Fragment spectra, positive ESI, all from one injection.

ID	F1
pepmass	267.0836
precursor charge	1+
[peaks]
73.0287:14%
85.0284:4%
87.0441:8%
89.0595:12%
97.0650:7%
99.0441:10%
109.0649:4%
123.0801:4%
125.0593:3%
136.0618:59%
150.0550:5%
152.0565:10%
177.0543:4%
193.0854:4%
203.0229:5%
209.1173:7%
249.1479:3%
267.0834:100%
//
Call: Best ion formula, uncertain: C11H16NaO6+. It comes off at 0.4 min.

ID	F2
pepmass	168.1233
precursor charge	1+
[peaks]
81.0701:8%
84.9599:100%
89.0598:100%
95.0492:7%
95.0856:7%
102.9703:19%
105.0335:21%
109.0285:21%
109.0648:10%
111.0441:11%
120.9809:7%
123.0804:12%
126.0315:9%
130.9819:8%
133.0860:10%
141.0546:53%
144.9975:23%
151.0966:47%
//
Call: [M+NH4]+ of C6H14O4; best candidate, uncertain: Triethylene glycol, OCCOCCOCCO. Some main peaks are unassigned, so the spectrum may be mixed. It comes off at 0.4 min.

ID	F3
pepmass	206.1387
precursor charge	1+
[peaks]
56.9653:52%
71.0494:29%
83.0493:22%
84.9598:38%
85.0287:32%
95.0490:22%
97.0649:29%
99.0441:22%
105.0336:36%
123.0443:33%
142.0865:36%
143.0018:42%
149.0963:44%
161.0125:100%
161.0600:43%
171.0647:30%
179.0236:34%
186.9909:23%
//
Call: Best ion formula, uncertain: C9H20NO4+. It comes off at 0.4 min.

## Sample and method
Source: Homo sapiens
Mass spectrometer: Q Exactive
Time: day 1
Material: arm skin swab
Extract: ethanol-water (9:1)
Method: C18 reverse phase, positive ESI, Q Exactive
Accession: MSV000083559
